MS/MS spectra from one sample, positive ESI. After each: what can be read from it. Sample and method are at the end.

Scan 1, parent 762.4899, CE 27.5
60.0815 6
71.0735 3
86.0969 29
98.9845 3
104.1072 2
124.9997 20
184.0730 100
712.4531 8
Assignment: Small ions: 86.0969 C5H12N+, 60.0815 C3H10N+.

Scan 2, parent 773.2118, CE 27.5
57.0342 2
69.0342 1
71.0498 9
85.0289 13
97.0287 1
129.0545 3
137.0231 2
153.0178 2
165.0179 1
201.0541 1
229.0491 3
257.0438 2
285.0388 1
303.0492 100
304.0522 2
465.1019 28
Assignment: C33H41O21+; most likely C33H40O21 as [M+H]+. No structure assigned. Class: Flavonoids. Confidence 1.00.
Candidates for C33H40O21 [M+H]+, with the chance of each: CC1OC(OC2C(Oc3c(-c4ccc(O)c(O)c4)oc4cc(OC5OC(CO)C(O)C(O)C5O)cc(O)c4c3=O)OC(CO)C(O)C2O)C(O)C(O)C1O (8%) | CC1OC(OCC2OC(Oc3c(-c4ccc(O)cc4)oc4cc(O)c(OC5OC(CO)C(O)C(O)C5O)c(O)c4c3=O)C(O)C(O)C2O)C(O)C(O)C1O (4%) | CC1OC(OCC2OC(Oc3cc(O)c4c(=O)c(OC5OC(CO)C(O)C(O)C5O)c(-c5ccc(O)c(O)c5)oc4c3)C(O)C(O)C2O)C(O)C(O)C1O (3%) | other (85%)
Fragment ions: 71.0498 C4H7O+ | 85.0289 C4H5O2+ | 303.0492 C15H11O7+ | 465.1019 C21H21O12+

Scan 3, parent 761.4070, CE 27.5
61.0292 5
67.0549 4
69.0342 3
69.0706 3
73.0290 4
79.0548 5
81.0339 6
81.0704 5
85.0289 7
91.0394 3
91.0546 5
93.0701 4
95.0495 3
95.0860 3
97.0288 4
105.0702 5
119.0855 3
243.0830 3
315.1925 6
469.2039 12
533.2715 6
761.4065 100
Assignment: Tentative composition C39H62NaO13+. Confidence 0.56.
Fragment ions: 61.0292 C2H5O2+ | 67.0549 C5H7+ | 69.0342 C4H5O+ | 69.0706 C5H9+ | 73.0290 C3H5O2+ | 79.0548 C6H7+ | 81.0339 C5H5O+ | 81.0704 C6H9+ | 85.0289 C4H5O2+ | 91.0394 C3H7O3+ | 91.0546 C7H7+ | 93.0701 C7H9+ | 95.0495 C6H7O+ | 95.0860 C7H11+ | 97.0288 C5H5O2+ | 105.0702 C8H9+ | 119.0855 C9H11+ | 315.1925 C18H28NaO3+ | 469.2039 C21H34NaO10+ | 533.2715 C27H42NaO9+ | 761.4065 C39H62NaO13+ (precursor)

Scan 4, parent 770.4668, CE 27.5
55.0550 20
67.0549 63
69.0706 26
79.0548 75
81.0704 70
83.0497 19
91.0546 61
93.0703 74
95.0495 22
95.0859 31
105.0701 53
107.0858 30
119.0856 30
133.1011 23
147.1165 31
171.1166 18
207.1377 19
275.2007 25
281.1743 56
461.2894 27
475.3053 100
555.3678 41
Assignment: Small ions: 171.1166 C13H15+, 147.1165 C11H15+, 133.1011 C10H13+, 119.0856 C9H11+, 107.0858 C8H11+, 105.0701 C8H9+, 95.0859 C7H11+, 95.0495 C6H7O+, 93.0703 C7H9+, 91.0546 C7H7+, 83.0497 C5H7O+, 81.0704 C6H9+, 79.0548 C6H7+, 69.0706 C5H9+, 67.0549 C5H7+.

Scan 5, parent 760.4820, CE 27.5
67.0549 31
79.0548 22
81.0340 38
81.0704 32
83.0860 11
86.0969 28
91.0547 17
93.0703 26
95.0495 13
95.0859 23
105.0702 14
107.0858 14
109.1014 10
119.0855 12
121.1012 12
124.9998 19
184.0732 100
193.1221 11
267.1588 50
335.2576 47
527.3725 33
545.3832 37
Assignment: Small ions: 121.1012 C9H13+, 119.0855 C9H11+, 109.1014 C8H13+, 107.0858 C8H11+, 105.0702 C8H9+, 95.0859 C7H11+, 95.0495 C6H7O+, 93.0703 C7H9+, 91.0547 C7H7+, 86.0969 C5H12N+, 83.0860 C6H11+, 81.0704 C6H9+, 81.0340 C5H5O+, 79.0548 C6H7+, 67.0549 C5H7+.

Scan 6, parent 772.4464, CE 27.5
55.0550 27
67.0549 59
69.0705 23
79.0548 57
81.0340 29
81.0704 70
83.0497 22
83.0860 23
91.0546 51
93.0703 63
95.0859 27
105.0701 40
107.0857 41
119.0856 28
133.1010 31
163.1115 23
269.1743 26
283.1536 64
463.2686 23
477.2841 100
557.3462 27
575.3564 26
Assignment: C39H66NO14+; most likely C39H62O14 as [M+NH4]+. No structure assigned. Confidence 0.82.
Fragment ions: 55.0550 C4H7+ | 67.0549 C5H7+ | 69.0705 C5H9+ | 79.0548 C6H7+ | 81.0340 C5H5O+ | 81.0704 C6H9+ | 83.0497 C5H7O+ | 83.0860 C6H11+ | 91.0546 C7H7+ | 93.0703 C7H9+ | 95.0859 C7H11+ | 105.0701 C8H9+ | 107.0857 C8H11+ | 119.0856 C9H11+ | 133.1010 C10H13+ | 163.1115 C11H15O+ | 269.1743 C15H25O4+ | 283.1536 C15H23O5+ | 463.2686 C26H39O7+ | 477.2841 C27H41O7+ | 575.3564 C33H51O8+ (loss of C6H15NO6)

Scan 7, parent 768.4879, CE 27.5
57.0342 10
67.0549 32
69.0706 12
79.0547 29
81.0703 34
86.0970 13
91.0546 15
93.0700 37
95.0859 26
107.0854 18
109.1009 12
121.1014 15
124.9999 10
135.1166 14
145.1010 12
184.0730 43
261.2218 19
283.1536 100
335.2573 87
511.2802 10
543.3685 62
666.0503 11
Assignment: Small ions: 145.1010 C11H13+, 135.1166 C10H15+, 121.1014 C9H13+, 109.1009 C8H13+, 107.0854 C8H11+, 95.0859 C7H11+, 93.0700 C7H9+, 91.0546 C7H7+, 86.0970 C5H12N+, 81.0703 C6H9+, 79.0547 C6H7+, 69.0706 C5H9+, 67.0549 C5H7+, 57.0342 C3H5O+.

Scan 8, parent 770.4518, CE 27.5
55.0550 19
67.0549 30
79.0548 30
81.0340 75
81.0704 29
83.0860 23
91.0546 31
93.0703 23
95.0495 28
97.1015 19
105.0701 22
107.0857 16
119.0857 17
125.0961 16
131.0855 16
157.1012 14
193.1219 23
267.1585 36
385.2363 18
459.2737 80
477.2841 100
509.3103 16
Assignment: Small ions: 157.1012 C12H13+, 131.0855 C10H11+, 125.0961 C8H13O+, 119.0857 C9H11+, 107.0857 C8H11+, 105.0701 C8H9+, 97.1015 C7H13+, 95.0495 C6H7O+, 93.0703 C7H9+, 91.0546 C7H7+, 83.0860 C6H11+, 81.0704 C6H9+, 81.0340 C5H5O+, 79.0548 C6H7+, 67.0549 C5H7+.

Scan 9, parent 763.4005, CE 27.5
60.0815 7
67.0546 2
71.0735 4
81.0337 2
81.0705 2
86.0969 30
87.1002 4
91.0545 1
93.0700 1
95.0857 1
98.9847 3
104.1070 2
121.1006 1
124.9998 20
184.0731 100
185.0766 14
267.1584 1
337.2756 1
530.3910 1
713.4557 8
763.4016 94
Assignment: Small ions: 86.0969 C5H12N+, 60.0815 C3H10N+.

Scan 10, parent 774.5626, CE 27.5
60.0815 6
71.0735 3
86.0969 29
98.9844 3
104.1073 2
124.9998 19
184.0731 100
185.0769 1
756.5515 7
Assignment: C42H81NO9P+; most likely C42H80NO9P as [M+H]+. No structure assigned. Confidence 0.88.
Fragment ions: 60.0815 C3H10N+ | 86.0969 C5H12N+ | 124.9998 C2H6O4P+ | 184.0731 C5H15NO4P+

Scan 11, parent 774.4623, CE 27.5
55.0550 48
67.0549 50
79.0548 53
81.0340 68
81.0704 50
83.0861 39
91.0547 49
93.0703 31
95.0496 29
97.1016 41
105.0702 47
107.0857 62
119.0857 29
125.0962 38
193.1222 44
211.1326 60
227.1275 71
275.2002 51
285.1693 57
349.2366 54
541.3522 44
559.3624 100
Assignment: C39H68NO14+; most likely C39H64O14 as [M+NH4]+. No structure assigned. Confidence 0.94.
Fragment ions: 55.0550 C4H7+ | 67.0549 C5H7+ | 79.0548 C6H7+ | 81.0340 C5H5O+ | 81.0704 C6H9+ | 83.0861 C6H11+ | 91.0547 C7H7+ | 93.0703 C7H9+ | 95.0496 C6H7O+ | 97.1016 C7H13+ | 105.0702 C8H9+ | 107.0857 C8H11+ | 119.0857 C9H11+ | 125.0962 C8H13O+ | 193.1222 C12H17O2+ | 211.1326 C12H19O3+ | 227.1275 C12H19O4+ | 275.2002 C18H27O2+ | 285.1693 C15H25O5+ | 349.2366 C21H33O4+

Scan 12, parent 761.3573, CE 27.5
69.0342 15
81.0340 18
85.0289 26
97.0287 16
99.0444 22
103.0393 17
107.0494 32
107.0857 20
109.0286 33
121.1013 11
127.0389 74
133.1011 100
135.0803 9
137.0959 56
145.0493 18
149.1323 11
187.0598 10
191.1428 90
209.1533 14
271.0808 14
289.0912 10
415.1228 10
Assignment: Small ions: 149.1323 C11H17+, 135.0803 C9H11O+, 133.1011 C10H13+, 127.0389 C6H7O3+, 121.1013 C9H13+, 109.0286 C6H5O2+, 107.0857 C8H11+, 107.0494 C7H7O+, 103.0393 C4H7O3+, 99.0444 C5H7O2+, 97.0287 C5H5O2+, 85.0289 C4H5O2+, 81.0340 C5H5O+, 69.0342 C4H5O+.

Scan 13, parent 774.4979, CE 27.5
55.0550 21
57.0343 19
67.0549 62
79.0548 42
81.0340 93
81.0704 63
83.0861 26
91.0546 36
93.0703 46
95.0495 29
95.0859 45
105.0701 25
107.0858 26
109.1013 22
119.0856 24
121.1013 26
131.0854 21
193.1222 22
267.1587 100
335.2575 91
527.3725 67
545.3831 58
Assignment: Small ions: 131.0854 C10H11+, 121.1013 C9H13+, 119.0856 C9H11+, 109.1013 C8H13+, 107.0858 C8H11+, 105.0701 C8H9+, 95.0859 C7H11+, 95.0495 C6H7O+, 93.0703 C7H9+, 91.0546 C7H7+, 83.0861 C6H11+, 81.0704 C6H9+, 81.0340 C5H5O+, 79.0548 C6H7+, 67.0549 C5H7+.

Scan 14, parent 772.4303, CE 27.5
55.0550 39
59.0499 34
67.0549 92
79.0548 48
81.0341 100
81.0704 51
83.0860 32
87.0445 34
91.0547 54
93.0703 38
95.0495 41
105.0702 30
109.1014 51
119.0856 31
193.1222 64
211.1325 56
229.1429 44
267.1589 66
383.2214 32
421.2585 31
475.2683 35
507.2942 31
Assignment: Small ions: 119.0856 C9H11+, 109.1014 C8H13+, 105.0702 C8H9+, 95.0495 C6H7O+, 93.0703 C7H9+, 91.0547 C7H7+, 87.0445 C4H7O2+, 83.0860 C6H11+, 81.0704 C6H9+, 81.0341 C5H5O+, 79.0548 C6H7+, 67.0549 C5H7+.

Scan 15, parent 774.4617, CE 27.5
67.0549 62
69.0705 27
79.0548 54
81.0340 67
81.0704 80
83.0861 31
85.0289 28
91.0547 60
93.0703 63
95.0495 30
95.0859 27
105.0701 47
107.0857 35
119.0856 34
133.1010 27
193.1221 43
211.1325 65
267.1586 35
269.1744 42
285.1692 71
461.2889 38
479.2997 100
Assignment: C39H68NO14+; most likely C39H64O14 as [M+NH4]+. No structure assigned. Confidence 0.81.
Fragment ions: 67.0549 C5H7+ | 69.0705 C5H9+ | 79.0548 C6H7+ | 81.0340 C5H5O+ | 81.0704 C6H9+ | 83.0861 C6H11+ | 85.0289 C4H5O2+ | 91.0547 C7H7+ | 93.0703 C7H9+ | 95.0495 C6H7O+ | 95.0859 C7H11+ | 105.0701 C8H9+ | 107.0857 C8H11+ | 119.0856 C9H11+ | 133.1010 C10H13+ | 193.1221 C12H17O2+ | 211.1325 C12H19O3+ | 267.1586 C15H23O4+ | 269.1744 C15H25O4+ | 285.1692 C15H25O5+ | 461.2889 C27H41O6+ | 479.2997 C27H43O7+

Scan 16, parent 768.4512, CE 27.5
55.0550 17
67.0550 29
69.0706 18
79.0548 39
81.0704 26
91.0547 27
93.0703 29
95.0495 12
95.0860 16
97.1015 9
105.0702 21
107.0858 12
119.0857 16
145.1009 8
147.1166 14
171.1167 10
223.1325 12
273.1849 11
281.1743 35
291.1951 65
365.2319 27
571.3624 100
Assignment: C40H66NO13+; most likely C40H62O13 as [M+NH4]+. No structure assigned. Confidence 0.77.
Fragment ions: 55.0550 C4H7+ | 67.0550 C5H7+ | 69.0706 C5H9+ | 79.0548 C6H7+ | 81.0704 C6H9+ | 91.0547 C7H7+ | 93.0703 C7H9+ | 95.0495 C6H7O+ | 95.0860 C7H11+ | 97.1015 C7H13+ | 105.0702 C8H9+ | 107.0858 C8H11+ | 119.0857 C9H11+ | 145.1009 C11H13+ | 147.1166 C11H15+ | 171.1167 C13H15+ | 223.1325 C13H19O3+ | 273.1849 C18H25O2+ | 281.1743 C16H25O4+ | 291.1951 C18H27O3+ | 365.2319 C21H33O5+ | 571.3624 C34H51O7+ (loss of C6H15NO6)

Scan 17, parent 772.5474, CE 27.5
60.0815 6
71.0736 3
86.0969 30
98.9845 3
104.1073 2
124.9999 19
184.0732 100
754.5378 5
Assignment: Likely the lipid PC 34:3;O (C42H78NO9P, [M+H]+). Confidence 0.87.
Fragment ions: 60.0815 C3H10N+ | 86.0969 C5H12N+ | 124.9999 C2H6O4P+ | 184.0732 C5H15NO4P+ | 754.5378 C42H77NO8P+ (loss of H2O)

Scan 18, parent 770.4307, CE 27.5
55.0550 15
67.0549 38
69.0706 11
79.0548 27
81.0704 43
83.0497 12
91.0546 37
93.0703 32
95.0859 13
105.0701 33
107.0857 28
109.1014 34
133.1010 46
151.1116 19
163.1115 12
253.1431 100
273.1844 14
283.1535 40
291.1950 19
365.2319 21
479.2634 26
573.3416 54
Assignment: C39H64NO14+; most likely C39H60O14 as [M+NH4]+. No structure assigned. Confidence 0.77.
Fragment ions: 55.0550 C4H7+ | 67.0549 C5H7+ | 69.0706 C5H9+ | 79.0548 C6H7+ | 81.0704 C6H9+ | 83.0497 C5H7O+ | 91.0546 C7H7+ | 93.0703 C7H9+ | 95.0859 C7H11+ | 105.0701 C8H9+ | 107.0857 C8H11+ | 109.1014 C8H13+ | 133.1010 C10H13+ | 151.1116 C10H15O+ | 163.1115 C11H15O+ | 253.1431 C14H21O4+ | 273.1844 C18H25O2+ | 283.1535 C15H23O5+ | 291.1950 C18H27O3+ | 365.2319 C21H33O5+ | 479.2634 C26H39O8+ | 573.3416 C33H49O8+ (loss of C6H15NO6)

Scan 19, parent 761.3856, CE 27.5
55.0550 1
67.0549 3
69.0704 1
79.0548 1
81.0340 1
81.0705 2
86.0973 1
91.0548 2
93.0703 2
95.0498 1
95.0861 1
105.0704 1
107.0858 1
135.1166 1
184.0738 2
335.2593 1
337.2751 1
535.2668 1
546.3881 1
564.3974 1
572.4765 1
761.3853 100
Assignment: Small ions: 135.1166 C10H15+, 107.0858 C8H11+, 105.0704 C8H9+, 95.0861 C7H11+, 95.0498 C6H7O+, 93.0703 C7H9+, 91.0548 C7H7+, 81.0705 C6H9+, 81.0340 C5H5O+, 79.0548 C6H7+, 69.0704 C5H9+, 67.0549 C5H7+.

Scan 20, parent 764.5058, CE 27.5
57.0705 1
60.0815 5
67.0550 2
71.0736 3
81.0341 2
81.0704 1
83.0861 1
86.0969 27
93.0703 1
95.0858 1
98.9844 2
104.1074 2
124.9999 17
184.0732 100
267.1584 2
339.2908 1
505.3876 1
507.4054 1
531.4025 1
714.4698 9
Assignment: C39H75NO11P+; most likely C39H74NO11P as [M+H]+. No structure assigned. Confidence 0.78.
Candidates for C39H74NO11P [M+H]+, with the chance of each: CCCCCCCOC(=O)CCCCCCC(=O)CCC(COP(=O)([O-])OCC[N+](C)(C)C)OC(=O)CCCCCCC(=O)OCCCCCCC (48%) | other (52%)
Fragment ions: 60.0815 C3H10N+ | 86.0969 C5H12N+ | 124.9999 C2H6O4P+ | 184.0732 C5H15NO4P+ | 714.4698 C38H69NO9P+ (loss of CH6O2)

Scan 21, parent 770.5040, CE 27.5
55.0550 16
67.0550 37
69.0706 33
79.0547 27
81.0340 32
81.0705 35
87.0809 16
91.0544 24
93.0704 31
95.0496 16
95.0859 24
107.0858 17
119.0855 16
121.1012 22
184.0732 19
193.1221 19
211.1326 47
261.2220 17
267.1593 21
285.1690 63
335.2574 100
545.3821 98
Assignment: Small ions: 121.1012 C9H13+, 119.0855 C9H11+, 107.0858 C8H11+, 95.0859 C7H11+, 95.0496 C6H7O+, 93.0704 C7H9+, 91.0544 C7H7+, 87.0809 C5H11O+, 81.0705 C6H9+, 81.0340 C5H5O+, 79.0547 C6H7+, 69.0706 C5H9+.

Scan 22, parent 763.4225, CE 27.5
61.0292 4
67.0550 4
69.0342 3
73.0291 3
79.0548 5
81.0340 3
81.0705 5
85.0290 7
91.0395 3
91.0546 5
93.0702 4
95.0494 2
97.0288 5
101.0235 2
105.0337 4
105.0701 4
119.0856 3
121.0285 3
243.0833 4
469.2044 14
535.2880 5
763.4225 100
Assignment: Tentative composition C39H64NaO13+. Confidence 0.56.
Fragment ions: 61.0292 C2H5O2+ | 67.0550 C5H7+ | 69.0342 C4H5O+ | 73.0291 C3H5O2+ | 79.0548 C6H7+ | 81.0340 C5H5O+ | 81.0705 C6H9+ | 85.0290 C4H5O2+ | 91.0395 C3H7O3+ | 91.0546 C7H7+ | 93.0702 C7H9+ | 95.0494 C6H7O+ | 97.0288 C5H5O2+ | 101.0235 C4H5O3+ | 105.0337 C7H5O+ | 105.0701 C8H9+ | 119.0856 C9H11+ | 121.0285 C7H5O2+ | 243.0833 C9H16NaO6+ | 469.2044 C21H34NaO10+ | 535.2880 C27H44NaO9+ | 763.4225 C39H64NaO13+ (precursor)

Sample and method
Species named by the depositors: Houttuynia cordata
Instrument: Q Exactive
Study: Reference metabolome of Houttuynia cordata, several tissues, redundant spectra removed
